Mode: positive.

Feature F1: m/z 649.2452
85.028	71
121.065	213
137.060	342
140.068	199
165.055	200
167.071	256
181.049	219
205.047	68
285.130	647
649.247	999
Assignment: Low-mass fragments fit 121.065 C8H9O+, 85.028 C4H5O2+. No formula scored well. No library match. Retention time: 2.6 min.

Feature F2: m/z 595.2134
137.060	112
165.054	142	C9H9O3+
167.071	136	C9H11O3+
175.037	414	C8H8NaO3+
181.050	152	C9H9O4+
285.131	180	C12H22NaO6+
287.055	101	C15H11O6+
385.126	124
399.143	137
595.216	999	C30H36NaO11+ precursor
Assignment: Likely formula C30H36O11 ([M+Na]+, ion C30H36NaO11+). This scan alone may not settle the call. Retention time: 2.6 min.
Candidates for C30H36O11 [M+Na]+, with the chance of each: COc1cc(C(O)C(CO)Oc2ccc(C(O)C(CO)Oc3ccc(C=CCO)cc3OC)cc2OC)ccc1O (in silico) (12%); COc1cc(C(O)C(CO)Oc2c(OC)cc(C3Oc4c(O)cc(CCCO)cc4C3CO)cc2OC)ccc1O (in silico) (6%); COc1cc(C(O)C(CO)Oc2ccc(C3OC(c4ccc(O)c(OC)c4)C(CO)C3CO)cc2OC)ccc1O (3%); COc1ccc(C(O)C(CO)Oc2c(OC)cc(C3Oc4c(O)cc(CCCO)cc4C3CO)cc2OC)cc1O (3%); other (76%)

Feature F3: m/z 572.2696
161.060	79	C10H9O2+
163.075	208	C10H11O2+
167.070	999	C9H11O3+
168.074	90
181.086	125	C10H13O3+
193.086	259	C11H13O3+
355.154	101
362.167	75	C12H28NO11+
387.180	72
405.191	160	C22H29O7+ (loss of C5H13NO5)
Assignment: Tentatively Ssioriside, COc1cc(CC(CO)C(COC2OCC(O)C(O)C2O)Cc2cc(OC)c(O)c(OC)c2)cc(OC)c1O or a related isomer (C27H38O12, [M+NH4]+). Retention time: 2.6 min.
Candidates for C27H38O12 [M+NH4]+, with the chance of each: Ssioriside, COc1cc(CC(CO)C(COC2OCC(O)C(O)C2O)Cc2cc(OC)c(O)c(OC)c2)cc(OC)c1O (68%); other (32%)

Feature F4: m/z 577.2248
123.044	67	C7H7O2+
137.060	105
151.039	94	C8H7O3+
165.055	110	C9H9O3+
167.070	85	C9H11O3+
181.049	104	C9H9O4+
189.053	57	C9H10NaO3+
245.045	83	C13H9O5+
287.054	58
577.225	999	C27H38NaO12+ precursor
Assignment: Tentative composition C27H38NaO12+. Retention time: 2.6 min.

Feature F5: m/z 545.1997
107.049	72	C7H7O+
121.065	37	C8H9O+
135.044	80	C8H7O2+
137.060	262
140.068	127
149.060	51	C9H9O2+
167.070	370	C9H11O3+
297.110	37
301.107	60	C17H17O5+
545.199	999	C28H33O11+ precursor
Assignment: Likely formula C28H32O11 ([M+H]+, ion C28H33O11+). Retention time: 2.7 min.

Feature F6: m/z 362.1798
121.065	856	C8H9O+
149.060	248	C9H9O2+
151.039	675	C8H7O3+
165.055	707	C9H9O3+ (loss of C7H19NO5)
167.070	514	C9H11O3+ (loss of C7H17NO5)
167.107	470	C10H15O2+ (loss of C6H13NO6)
172.133	242	C9H18NO2+ (loss of C7H10O6)
263.127	999	C15H19O4+ (loss of CH9NO4)
273.070	307
281.137	341	C15H21O5+ (loss of CH7NO3)
Assignment: Tentative composition C16H28NO8+. Retention time: 2.7 min.

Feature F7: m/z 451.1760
121.065	109	C8H9O+
137.060	999
138.063	67
147.044	106	C9H7O2+
153.018	105	C7H5O4+
161.059	42	C10H9O2+
253.086	46	C16H13O3+ (loss of C10H14O4)
273.075	534	C15H13O5+ (loss of C11H14O2)
274.079	97
285.112	184	C17H17O4+ (loss of C9H10O3)
Assignment: Likely formula C26H26O7 ([M+H]+, ion C26H27O7+). Retention time: 2.7 min.
Candidates for C26H26O7 [M+H]+, with the chance of each: COc1cc(C2Oc3cc(OCCO)c4c(c3CC2O)CCc2cc(O)ccc2-4)ccc1O (50%); other (50%)

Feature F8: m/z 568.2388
85.028	179	C4H5O2+
137.060	701
167.070	763	C9H11O3+
173.060	455	C11H9O2+
175.075	999	C11H11O2+
187.075	318	C12H11O2+
205.086	940	C12H13O3+
217.086	338	C13H13O3+
235.096	358	C13H15O4+
265.107	227	C14H17O5+
Assignment: Tentatively Isoeucommin A, COc1cc(C2OCC3C(c4cc(OC)c(O)c(OC)c4)OCC23)ccc1OC1OC(CO)C(O)C(O)C1O or a related isomer (C27H34O12, [M+NH4]+). Likely class: Lignan glycosides. Retention time: 2.7 min.
Candidates for C27H34O12 [M+NH4]+, with the chance of each: Isoeucommin A, COc1cc(C2OCC3C(c4cc(OC)c(O)c(OC)c4)OCC23)ccc1OC1OC(CO)C(O)C(O)C1O (26%); Eucommin A, COc1cc(C2OCC3C(c4cc(OC)c(OC5OC(CO)C(O)C(O)C5O)c(OC)c4)OCC23)ccc1O (11%); other (63%)

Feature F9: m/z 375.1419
55.018	99	C3H3O+
105.070	47	C8H9+
119.049	82	C8H7O+
133.065	72	C9H9O+
137.060	88
147.044	401	C9H7O2+
161.060	292	C10H9O2+
179.070	999	C10H11O3+ (loss of C10H12O4)
180.074	111
203.070	51	C12H11O3+ (loss of C8H12O4)
Assignment: Likely formula C20H22O7 ([M+H]+, ion C20H23O7+). Retention time: 2.7 min.
Candidates for C20H22O7 [M+H]+, with the chance of each: Erythro-Guaiacylglycerol-beta-coniferyl aldehyde ether, COc1cc(C(O)C(CO)Oc2ccc(C=CC=O)cc2OC)ccc1O (21%); COc1cc(C(O)C(O)COc2ccc(C=CC=O)cc2OC)ccc1O (12%); other (67%)

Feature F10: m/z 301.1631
97.101	340	C7H13+
107.086	190	C8H11+ (loss of C7H14O6)
121.101	246	C9H13+ (loss of C6H12O6)
125.096	436	C8H13O+ (loss of C7H12O5)
163.112	276	C11H15O+ (loss of C4H10O5)
189.112	407	C9H17O4+ (loss of C6H8O2)
208.086	296
227.059	353
245.069	999
263.080	445
Assignment: Tentative composition C15H25O6+. This ion alone may not settle the call. Retention time: 2.7 min.

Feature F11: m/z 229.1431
55.055	176	C4H7+ (loss of C8H14O4)
67.055	648	C5H7+ (loss of C7H14O4)
83.086	221	C6H11+ (loss of C6H10O4)
97.101	522	C7H13+ (loss of C5H8O4)
109.101	999	C8H13+ (loss of C4H8O4)
125.096	547	C8H13O+ (loss of C4H8O3)
173.117	298	C9H17O3+ (loss of C3H4O)
189.112	324	C9H17O4+ (loss of C3H4)
227.059	478
229.143	382	C12H21O4+ precursor
Assignment: Likely formula C12H20O4 ([M+H]+, ion C12H21O4+). Retention time: 2.7 min.
Candidates for C12H20O4 [M+H]+, with the chance of each: 1,5-dioxacyclotetradecane-6,14-dione, O=C1CCCCCCCC(=O)OCCCO1 (20%); 2-methyl-1,4-dioxacyclotridecane-5,13-dione, CC1COC(=O)CCCCCCCC(=O)O1 (12%); other (68%)

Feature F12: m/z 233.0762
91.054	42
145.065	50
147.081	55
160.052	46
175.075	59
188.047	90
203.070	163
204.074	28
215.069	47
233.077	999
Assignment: Low-mass fragments fit 91.054 C7H7+. Possible markers: 91.054 (benzyl or tropylium). No formula scored well. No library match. Retention time: 2.7 min.

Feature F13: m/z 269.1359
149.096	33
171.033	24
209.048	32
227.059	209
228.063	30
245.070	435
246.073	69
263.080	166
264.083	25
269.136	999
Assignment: Tentative composition C12H22NaO5+. This ion alone may not settle the call. Retention time: 2.7 min.

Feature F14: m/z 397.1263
95.049	28	C6H7O+
121.065	45	C8H9O+
137.060	108
140.068	33
245.069	49
315.159	36
317.173	41
363.181	35
379.176	41
397.127	999	C20H22NaO7+ precursor
Assignment: Tentative composition C20H22NaO7+. Retention time: 2.8 min.
Candidates for C20H22O7 [M+Na]+, with the chance of each: Nortrachelogenin, COc1cc(CC2COC(=O)C2(O)Cc2ccc(O)c(OC)c2)ccc1O (26%); Hydroxymatairesinol, COc1cc(CC2C(=O)OCC2C(O)c2ccc(O)c(OC)c2)ccc1O (6%); other (68%)

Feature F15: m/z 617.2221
137.060	149
151.039	383	C8H7O3+
153.055	362	C8H9O3+
167.070	172	C9H11O3+
253.085	152	C16H13O3+
313.105	165
341.102	515	C19H17O6+
355.117	170	C20H19O6+
373.128	999	C20H21O7+
374.133	171
Assignment: Likely formula C31H36O13 ([M+H]+, ion C31H37O13+). Retention time: 2.8 min.

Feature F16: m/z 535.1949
137.060	736
153.055	161	C8H9O3+
161.060	279	C10H9O2+
175.075	230	C11H11O2+
179.070	175	C10H11O3+
185.060	211	C12H9O2+
203.070	999	C12H11O3+
215.070	206	C13H11O3+
307.096	157	C19H15O4+
381.133	144	C22H21O6+ (loss of C8H10O3)
Assignment: Tentative composition C30H31O9+. Retention time: 2.8 min.
Candidates for C30H30O9 [M+H]+, with the chance of each: COc1cc(C2Oc3c(OC)cc(C4Oc5c(OC)cc(C=CC=O)cc5C4CO)cc3C2CO)ccc1O (20%); other (80%)

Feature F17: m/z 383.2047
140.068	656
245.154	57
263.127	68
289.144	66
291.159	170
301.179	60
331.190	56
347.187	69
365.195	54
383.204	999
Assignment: Tentative composition C20H31O7+. This ion alone may not settle the call. Retention time: 2.8 min.

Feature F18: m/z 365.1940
239.095	99
255.174	92	C18H23O+ (loss of C2H6O5)
273.185	96	C18H25O2+ (loss of C2H4O4)
283.085	164
283.168	129	C19H23O2+ (loss of CH6O4)
301.095	163
301.178	106	C19H25O3+ (loss of CH2O2 + H2O)
329.174	80	C20H25O4+ (loss of 2 H2O)
347.184	126	C20H27O5+ (loss of H2O)
365.194	999	C20H29O6+ precursor
Assignment: Tentative composition C20H29O6+. This scan alone may not settle the call. Retention time: 2.8 min.

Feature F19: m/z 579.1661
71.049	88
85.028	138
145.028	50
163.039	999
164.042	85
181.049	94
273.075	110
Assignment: Formula candidates: C22H31N2O16+ 0.57; C34H27O9+ 0.13. Assuming C22H31N2O16+: fragment formulas: 273.075 C15H13O5+, 181.049 C9H9O4+, 163.039 C9H7O3+, 145.028 C9H5O2+, 85.028 C4H5O2+, 71.049 C4H7O+. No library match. Retention time: 2.8 min.

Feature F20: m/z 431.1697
131.049	203	C9H7O+
145.028	232	C9H5O2+
153.018	258	C7H5O4+
177.055	698	C10H9O3+
215.070	178	C13H11O3+
233.044	238	C12H9O5+ (loss of C9H19NaO3)
234.086	979	C11H15NaO4+•
283.085	203
389.192	183
431.169	999	C21H28NaO8+ precursor
Assignment: Tentative composition C21H28NaO8+. This scan alone may not settle the call. Retention time: 2.8 min.
Candidates for C21H28O8 [M+Na]+, with the chance of each: COc1cc(C(O)C(CO)Oc2c(OC)cc(CCCO)cc2OC)ccc1O (40%); other (60%)

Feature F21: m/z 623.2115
165.055	57	C9H9O3+
167.070	104	C9H11O3+
205.047	999	C9H10NaO4+
206.051	80
207.065	47	C11H11O4+
623.210	244	C31H36NaO12+ precursor
Assignment: Likely formula C31H36O12 ([M+Na]+, ion C31H36NaO12+). Retention time: 2.8 min.

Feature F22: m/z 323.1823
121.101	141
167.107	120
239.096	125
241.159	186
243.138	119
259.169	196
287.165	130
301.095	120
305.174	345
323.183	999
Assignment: Low-mass fragments fit 121.101 C9H13+. No formula scored well. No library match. Retention time: 2.8 min.

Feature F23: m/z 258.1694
93.070	370	C7H9+ (loss of C6H15NO4)
95.086	884	C7H11+ (loss of C6H13NO4)
109.028	378	C6H5O2+ (loss of C7H19NO2)
109.101	562	C8H13+ (loss of C5H11NO4)
119.085	609	C9H11+ (loss of C4H13NO4)
137.096	999	C9H13O+ (loss of C4H11NO3)
147.117	588	C11H15+ (loss of C2H9NO4)
195.065	501
239.127	617
258.170	364	C13H24NO4+ precursor
Assignment: Likely formula C13H20O4 ([M+NH4]+, ion C13H24NO4+). Retention time: 2.9 min.

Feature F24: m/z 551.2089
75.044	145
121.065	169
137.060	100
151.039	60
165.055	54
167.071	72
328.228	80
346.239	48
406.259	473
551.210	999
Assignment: Low-mass fragments fit 167.071 C9H11O3+, 121.065 C8H9O+, 75.044 C3H7O2+. No formula scored well. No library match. Retention time: 2.9 min.

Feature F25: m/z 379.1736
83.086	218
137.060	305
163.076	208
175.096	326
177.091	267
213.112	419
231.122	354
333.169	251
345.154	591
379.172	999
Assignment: Losses from the precursor: CH2O2 to 333.169. Low-mass fragments fit 83.086 C6H11+. No formula scored well. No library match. Retention time: 2.9 min.

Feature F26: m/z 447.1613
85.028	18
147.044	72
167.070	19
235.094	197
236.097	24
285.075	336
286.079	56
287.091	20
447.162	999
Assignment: Tentative composition C21H28NaO9+. This ion alone may not settle the call. Retention time: 2.9 min.

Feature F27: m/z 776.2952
105.070	119	C8H9+
133.065	248	C9H9O+
161.060	999	C10H9O2+
162.063	97
193.086	750	C11H13O3+
194.089	81
Assignment: Tentative composition C34H50NO19+. Retention time: 2.9 min.

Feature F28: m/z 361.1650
81.070	177	C6H9+
95.049	127	C6H7O+
121.065	999	C8H9O+
137.060	126
137.096	178	C9H13O+
165.055	128	C9H9O3+ (loss of C11H16O3)
167.070	206	C9H11O3+ (loss of C11H14O3)
291.195	225
309.205	122
345.131	141
Assignment: Tentative composition C20H25O6+. Retention time: 2.9 min.

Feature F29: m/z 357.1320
137.060	915
151.039	266	C8H7O3+
203.070	193	C12H11O3+ (loss of C8H10O3)
213.127	239	C15H17O+ (loss of C5H4O5)
215.143	320
231.138	999
259.133	905	C16H19O3+ (loss of C4H2O3)
277.143	149
305.138	220
323.149	250
Assignment: Tentative composition C20H21O6+. Possibly formed in the source. Retention time: 2.9 min.

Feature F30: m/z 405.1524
137.060	298
147.044	294	C9H7O2+
151.039	232	C8H7O3+
161.060	263	C10H9O2+
167.070	796	C9H11O3+
179.070	728	C10H11O3+
181.049	999	C9H9O4+
203.070	241	C12H11O3+
233.081	333	C13H13O4+ (loss of C8H12O4)
387.142	171	C21H23O7+ (loss of H2O)
Assignment: Likely formula C21H24O8 ([M+H]+, ion C21H25O8+). Retention time: 2.9 min.
Candidates for C21H24O8 [M+H]+, with the chance of each: COc1cc(C=CCO)ccc1OC(CO)C(=O)c1cc(OC)c(O)c(OC)c1 (in silico) (10%); Nitidanin, COc1cc(C2Oc3cc(C=CCO)cc(OC)c3OC2CO)cc(OC)c1O (7%); COc1cc(O)cc(C2OCC3(O)C(c4cc(OC)c(O)c(OC)c4)OCC23)c1 (5%); other (78%)

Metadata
Sample origin: Mus musculus
Mass spectrometer: Q Exactive
Study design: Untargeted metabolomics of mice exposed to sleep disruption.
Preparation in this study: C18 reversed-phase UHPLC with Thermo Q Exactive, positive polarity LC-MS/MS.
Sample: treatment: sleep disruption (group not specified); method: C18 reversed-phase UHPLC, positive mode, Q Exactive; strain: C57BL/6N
Dataset: ONR MouseStudy
